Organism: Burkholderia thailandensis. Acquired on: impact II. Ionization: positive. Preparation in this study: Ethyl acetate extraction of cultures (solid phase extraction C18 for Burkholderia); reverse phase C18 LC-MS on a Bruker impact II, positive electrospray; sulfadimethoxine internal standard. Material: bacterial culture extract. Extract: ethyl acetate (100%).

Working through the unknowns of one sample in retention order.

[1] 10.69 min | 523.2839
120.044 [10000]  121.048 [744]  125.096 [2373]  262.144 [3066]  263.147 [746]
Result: Best ion formula, uncertain: C30H39N2O6+.
Peak assignments: m/z 120.044 C7H6NO+; m/z 125.096 C8H13O+; m/z 262.144 C15H20NO3+

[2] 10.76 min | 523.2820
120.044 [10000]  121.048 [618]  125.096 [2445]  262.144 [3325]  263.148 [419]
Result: Best ion formula, uncertain: C30H39N2O6+.
Peak assignments: m/z 120.044 C7H6NO+; m/z 125.096 C8H13O+; m/z 262.144 C15H20NO3+

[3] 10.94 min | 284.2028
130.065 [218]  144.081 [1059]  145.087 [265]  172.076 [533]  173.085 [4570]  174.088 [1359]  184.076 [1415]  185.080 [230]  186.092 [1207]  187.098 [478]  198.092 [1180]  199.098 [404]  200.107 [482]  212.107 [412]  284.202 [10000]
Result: Ranked ion formulas (unconfirmed): C19H26NO+ (score 0.82, explains 72%). The first would be C19H25NO as [M+H]+. Assuming C19H26NO+: peaks explained: 212.107 C14H14NO+, 200.107 C13H14NO+, 198.092 C13H12NO+, 186.092 C12H12NO+, 184.076 C12H10NO+, 172.076 C11H10NO+, 144.081 C10H10N+, 130.065 C9H8N+.

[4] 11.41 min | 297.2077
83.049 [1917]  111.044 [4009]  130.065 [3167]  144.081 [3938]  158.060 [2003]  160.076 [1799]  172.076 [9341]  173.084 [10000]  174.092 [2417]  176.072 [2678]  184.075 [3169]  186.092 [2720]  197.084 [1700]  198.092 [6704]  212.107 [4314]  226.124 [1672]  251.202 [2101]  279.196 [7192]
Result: Precursor loses H2O to 279.196, CH2O2 to 251.202. By mass alone: 144.081 C10H10N+, 130.065 C9H8N+, 111.044 C6H7O2+. Possible markers: 130.065 (indole methylene).

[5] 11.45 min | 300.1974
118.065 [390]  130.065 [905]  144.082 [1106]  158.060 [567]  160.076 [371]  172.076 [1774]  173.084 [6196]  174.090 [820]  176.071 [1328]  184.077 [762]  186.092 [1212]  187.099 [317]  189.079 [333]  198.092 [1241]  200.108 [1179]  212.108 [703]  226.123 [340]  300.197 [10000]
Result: [M+H]+ of C19H25NO2; best candidate, uncertain: 1-hydroxy-3-methyl-2-[(E)-non-2-enyl]quinolin-4-one, CCCCCCC=CCc1c(C)c(=O)c2ccccc2n1O. Class: Quinolines and derivatives.
Chance of each structure for C19H25NO2 [M+H]+: 1-hydroxy-3-methyl-2-[(E)-non-2-enyl]quinolin-4-one, CCCCCCC=CCc1c(C)c(=O)c2ccccc2n1O, p=58%; not listed, p=42%
Peak assignments: m/z 118.065 C8H8N+; m/z 130.065 C9H8N+; m/z 144.082 C10H10N+; m/z 158.060 C10H8NO+; m/z 160.076 C10H10NO+; m/z 172.076 C11H10NO+; m/z 173.084 C11H11NO+•; m/z 176.071 C10H10NO2+; m/z 184.077 C12H10NO+; m/z 186.092 C12H12NO+; m/z 198.092 C13H12NO+; m/z 200.108 C13H14NO+; m/z 212.108 C14H14NO+; m/z 226.123 C15H16NO+; m/z 300.197 precursor

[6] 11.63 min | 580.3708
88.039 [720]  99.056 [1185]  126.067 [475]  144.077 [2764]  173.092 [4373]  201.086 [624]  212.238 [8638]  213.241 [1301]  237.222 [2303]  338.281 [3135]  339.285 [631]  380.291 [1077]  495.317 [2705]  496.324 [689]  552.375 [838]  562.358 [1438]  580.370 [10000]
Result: Precursor loses H2O to 562.358. By mass alone: 99.056 C4H7N2O+, 88.039 C3H6NO2+. Ranked ion formulas (unconfirmed): C29H50N5O7+ (score 0.39, explains 91%).

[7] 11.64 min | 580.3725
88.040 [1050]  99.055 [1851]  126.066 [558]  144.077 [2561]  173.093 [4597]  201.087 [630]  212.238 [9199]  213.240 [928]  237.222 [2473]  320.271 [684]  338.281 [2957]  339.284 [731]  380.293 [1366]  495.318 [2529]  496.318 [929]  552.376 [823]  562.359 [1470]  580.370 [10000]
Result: Precursor loses H2O to 562.359. Ranked ion formulas (unconfirmed): C29H50N5O7+ (score 0.76, explains 93%). The first would be C29H49N5O7 as [M+H]+. Assuming C29H50N5O7+: fragment formulas: 562.359 C29H48N5O6+, 552.376 C28H50N5O6+, 495.318 C25H43N4O6+, 338.281 C19H36N3O2+, 320.271 C19H34N3O+, 237.222 C16H29O+, 212.238 C14H30N+, 201.087 C8H13N2O4+, 173.093 C7H13N2O3+, 144.077 C5H10N3O2+, 126.066 C5H8N3O+, 99.055 C4H7N2O+, 88.040 C3H6NO2+.

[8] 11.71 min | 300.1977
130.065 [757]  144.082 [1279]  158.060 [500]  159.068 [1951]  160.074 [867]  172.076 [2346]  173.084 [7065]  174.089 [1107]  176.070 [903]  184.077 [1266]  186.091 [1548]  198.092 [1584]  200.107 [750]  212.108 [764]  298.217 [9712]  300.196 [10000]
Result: Likely formula C19H25NO2 ([M+H]+, ion C19H26NO2+). Class: Quinolines and derivatives.
Chance of each structure for C19H25NO2 [M+H]+: 1-hydroxy-3-methyl-2-[(E)-non-2-enyl]quinolin-4-one, CCCCCCC=CCc1c(C)c(=O)c2ccccc2n1O, p=34%; not listed, p=66%
Peak assignments: m/z 130.065 C9H8N+; m/z 158.060 C10H8NO+; m/z 159.068 C10H9NO+•; m/z 172.076 C11H10NO+; m/z 173.084 C11H11NO+•; m/z 176.070 C10H10NO2+; m/z 186.091 C12H12NO+; m/z 198.092 C13H12NO+; m/z 200.107 C13H14NO+; m/z 212.108 C14H14NO+; m/z 300.196 precursor

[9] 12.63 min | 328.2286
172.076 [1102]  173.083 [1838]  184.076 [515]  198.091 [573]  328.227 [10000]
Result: Likely formula C21H29NO2 ([M+H]+, ion C21H30NO2+). Class: Quinolines and derivatives.
Chance of each structure for C21H29NO2 [M+H]+: CC(=CCc1c(C)c(=O)c2ccccc2n1C)CCC(O)C(C)C, p=13%; CCCCCCC1CC1CCC(O)c1cc(=O)c2ccccc2[nH]1 (in silico), p=3%; not listed, p=84%
Peak assignments: m/z 172.076 C11H10NO+; m/z 173.083 C11H11NO+•; m/z 184.076 C12H10NO+; m/z 198.091 C13H12NO+; m/z 328.227 precursor

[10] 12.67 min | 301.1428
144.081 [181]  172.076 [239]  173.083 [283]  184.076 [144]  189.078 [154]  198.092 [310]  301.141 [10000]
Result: Probably not a sample metabolite as such: calcium adduct ion, CaC10H26N2O4Na+.

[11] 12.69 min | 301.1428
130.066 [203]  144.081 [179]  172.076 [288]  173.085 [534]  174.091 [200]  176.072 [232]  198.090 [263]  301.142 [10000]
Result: Probably not a sample metabolite as such: calcium adduct ion, CaC10H26N2O4Na+.

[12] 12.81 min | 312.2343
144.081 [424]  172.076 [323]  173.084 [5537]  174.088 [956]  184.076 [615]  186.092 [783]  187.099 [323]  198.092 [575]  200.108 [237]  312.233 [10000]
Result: [M+H]+ of C21H29NO; a weak lead is CCCCCCCCC=CCc1[nH]c2ccccc2c(=O)c1C or something close to it. Class: Quinolines and derivatives.
Chance of each structure for C21H29NO [M+H]+: CCCCCCCCC=CCc1[nH]c2ccccc2c(=O)c1C, p=56%; CCCCCCCC=CCCc1cc(=O)c2ccccc2n1C (in silico), p=4%; not listed, p=40%
Peak assignments: m/z 144.081 C10H10N+; m/z 172.076 C11H10NO+; m/z 173.084 C11H11NO+•; m/z 184.076 C12H10NO+; m/z 186.092 C12H12NO+; m/z 198.092 C13H12NO+; m/z 200.108 C13H14NO+; m/z 312.233 precursor

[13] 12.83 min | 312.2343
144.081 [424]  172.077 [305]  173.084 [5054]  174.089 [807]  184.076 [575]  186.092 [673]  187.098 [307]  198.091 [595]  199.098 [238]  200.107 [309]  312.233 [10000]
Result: [M+H]+ of C21H29NO; a weak lead is CCCCCCCCC=CCc1[nH]c2ccccc2c(=O)c1C or something close to it. Class: Quinolines and derivatives.
Chance of each structure for C21H29NO [M+H]+: CCCCCCCCC=CCc1[nH]c2ccccc2c(=O)c1C, p=56%; CCCCCCCC=CCCc1cc(=O)c2ccccc2n1C (in silico), p=4%; not listed, p=40%
Peak assignments: m/z 144.081 C10H10N+; m/z 172.077 C11H10NO+; m/z 173.084 C11H11NO+•; m/z 184.076 C12H10NO+; m/z 186.092 C12H12NO+; m/z 198.091 C13H12NO+; m/z 200.107 C13H14NO+; m/z 312.233 precursor

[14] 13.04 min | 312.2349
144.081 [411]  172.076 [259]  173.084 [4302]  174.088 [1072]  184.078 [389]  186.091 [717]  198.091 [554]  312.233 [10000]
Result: [M+H]+ of C21H29NO; a weak lead is CCCCCCCCC=CCc1[nH]c2ccccc2c(=O)c1C or something close to it.
Chance of each structure for C21H29NO [M+H]+: CCCCCCCCC=CCc1[nH]c2ccccc2c(=O)c1C, p=56%; CCCCCCCC=CCCc1cc(=O)c2ccccc2n1C (in silico), p=4%; not listed, p=40%
Peak assignments: m/z 144.081 C10H10N+; m/z 172.076 C11H10NO+; m/z 173.084 C11H11NO+•; m/z 186.091 C12H12NO+; m/z 198.091 C13H12NO+; m/z 312.233 precursor

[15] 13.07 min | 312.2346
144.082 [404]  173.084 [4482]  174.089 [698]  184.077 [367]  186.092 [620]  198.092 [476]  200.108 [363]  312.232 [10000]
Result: [M+H]+ of C21H29NO; a weak lead is CCCCCCCCC=CCc1[nH]c2ccccc2c(=O)c1C or something close to it. Class: Quinolines and derivatives.
Chance of each structure for C21H29NO [M+H]+: CCCCCCCCC=CCc1[nH]c2ccccc2c(=O)c1C, p=56%; CCCCCCCC=CCCc1cc(=O)c2ccccc2n1C (in silico), p=4%; not listed, p=40%
Peak assignments: m/z 144.082 C10H10N+; m/z 173.084 C11H11NO+•; m/z 186.092 C12H12NO+; m/z 198.092 C13H12NO+; m/z 200.108 C13H14NO+; m/z 312.232 precursor
